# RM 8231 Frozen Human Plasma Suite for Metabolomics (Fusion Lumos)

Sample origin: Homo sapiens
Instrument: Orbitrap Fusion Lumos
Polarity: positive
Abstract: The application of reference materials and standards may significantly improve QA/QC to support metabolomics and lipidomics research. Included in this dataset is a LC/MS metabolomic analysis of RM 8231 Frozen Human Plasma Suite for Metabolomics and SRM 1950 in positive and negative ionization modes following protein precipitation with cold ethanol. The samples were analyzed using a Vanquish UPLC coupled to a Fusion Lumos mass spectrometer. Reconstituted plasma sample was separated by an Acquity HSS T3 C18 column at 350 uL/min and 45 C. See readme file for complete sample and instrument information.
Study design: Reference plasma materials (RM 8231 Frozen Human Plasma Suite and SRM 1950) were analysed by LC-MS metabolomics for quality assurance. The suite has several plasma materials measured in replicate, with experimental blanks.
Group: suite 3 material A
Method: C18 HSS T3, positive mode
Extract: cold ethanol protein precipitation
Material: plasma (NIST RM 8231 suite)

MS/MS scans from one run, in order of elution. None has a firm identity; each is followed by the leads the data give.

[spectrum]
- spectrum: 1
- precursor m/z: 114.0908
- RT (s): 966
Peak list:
- (114.090, 100) = C6H12NO+ (precursor)
- (68.049, 23) = C4H6N+ (C2H6O lost)
- (70.065, 21) = C4H8N+ (C2H4O lost)
- (84.080, 19) = C5H10N+ (CH2O lost)
- (71.049, 11) = C4H7O+ (C2H5N lost)
- (86.071, 8)
- (56.049, 8) = C3H6N+ (C3H6O lost)
- (82.028, 7)
- (69.069, 7) = C5H9+ (CH3NO lost)
- (86.059, 7) = C4H8NO+ (C2H4 lost)
- (51.940, 7)
- (55.017, 7) = C3H3O+ (C3H9N lost)
- (79.054, 6) = C6H7+ (H2O + NH3 lost)
- (96.080, 6) = C6H10N+ (H2O lost)
- (72.044, 6) = C3H6NO+ (C3H6 lost)
- (55.054, 5) = C4H7+ (C2H5NO lost)
- (54.034, 4) = C3H4N+ (C3H8O lost)
- (58.065, 4) = C3H8N+ (C3H4O lost)
ID: Likely formula C6H11NO ([M+H]+, ion C6H12NO+).
Ranked candidates for C6H11NO [M+H]+: Caprolactam, OC1=NCCCCC1, p=0.33 | 2-imino-4-methylpentanal, CC(C)CC(=N)C=O, p=0.05 | 2-iminohexanal, CCCCC(=N)C=O, p=0.05 | something else, p=0.57

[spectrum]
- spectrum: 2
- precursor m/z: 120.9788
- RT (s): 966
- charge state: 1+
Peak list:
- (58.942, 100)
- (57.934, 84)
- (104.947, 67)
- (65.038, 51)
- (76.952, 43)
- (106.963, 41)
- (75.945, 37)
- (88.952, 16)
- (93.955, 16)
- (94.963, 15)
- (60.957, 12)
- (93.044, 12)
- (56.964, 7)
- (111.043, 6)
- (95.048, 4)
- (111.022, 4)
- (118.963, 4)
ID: Reads as inorganic or metal-containing ion.

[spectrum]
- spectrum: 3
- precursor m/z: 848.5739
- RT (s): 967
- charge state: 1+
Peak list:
- (184.072, 100) = C5H15NO4P+
- (162.954, 53)
- (86.096, 47) = C5H12N+
- (71.072, 10)
- (124.999, 9) = C2H6O4P+
- (791.504, 6)
- (776.107, 5)
- (669.036, 4)
ID: Tentatively the lipid PC 40:7;O (C48H82NO9P, [M+H]+). A better scan would help confirm this.

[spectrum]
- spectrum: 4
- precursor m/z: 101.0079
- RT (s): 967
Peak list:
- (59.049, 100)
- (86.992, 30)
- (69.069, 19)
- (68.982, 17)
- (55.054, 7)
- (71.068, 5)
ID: Probably not a sample metabolite as such: magnesium adduct ion, MgC2H5O3+. A better scan would help confirm this.

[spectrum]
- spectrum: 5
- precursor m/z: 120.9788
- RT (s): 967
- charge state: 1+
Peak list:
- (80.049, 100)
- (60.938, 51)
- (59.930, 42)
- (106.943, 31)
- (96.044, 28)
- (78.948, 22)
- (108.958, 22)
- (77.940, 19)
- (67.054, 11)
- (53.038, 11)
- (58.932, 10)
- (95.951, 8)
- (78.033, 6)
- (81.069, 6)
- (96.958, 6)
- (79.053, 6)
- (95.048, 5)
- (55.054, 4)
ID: Reads as inorganic or metal-containing ion. A better scan would help confirm this.

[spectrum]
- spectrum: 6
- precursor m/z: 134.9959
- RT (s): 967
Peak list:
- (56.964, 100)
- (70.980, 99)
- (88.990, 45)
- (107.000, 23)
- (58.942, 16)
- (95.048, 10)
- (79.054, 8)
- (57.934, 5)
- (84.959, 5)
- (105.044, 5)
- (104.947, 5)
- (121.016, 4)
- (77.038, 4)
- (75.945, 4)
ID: Probably not a sample metabolite as such: calcium adduct ion, CaC2H7O4+.

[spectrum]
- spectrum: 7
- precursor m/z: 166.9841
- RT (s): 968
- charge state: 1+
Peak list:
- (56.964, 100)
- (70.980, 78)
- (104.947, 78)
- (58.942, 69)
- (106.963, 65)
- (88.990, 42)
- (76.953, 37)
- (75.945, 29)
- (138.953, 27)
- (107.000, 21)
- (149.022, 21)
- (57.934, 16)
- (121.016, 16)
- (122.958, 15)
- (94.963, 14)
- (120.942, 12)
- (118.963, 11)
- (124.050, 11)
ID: Reads as inorganic or metal-containing ion.

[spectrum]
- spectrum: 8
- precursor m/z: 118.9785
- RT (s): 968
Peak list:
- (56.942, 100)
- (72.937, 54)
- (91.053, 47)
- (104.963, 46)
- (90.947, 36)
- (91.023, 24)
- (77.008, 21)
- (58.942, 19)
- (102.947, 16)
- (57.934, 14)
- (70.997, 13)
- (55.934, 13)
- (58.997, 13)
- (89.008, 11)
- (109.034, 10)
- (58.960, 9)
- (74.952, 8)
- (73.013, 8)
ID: Probably not a sample metabolite as such: iron adduct ion, FeC2H7O2+.
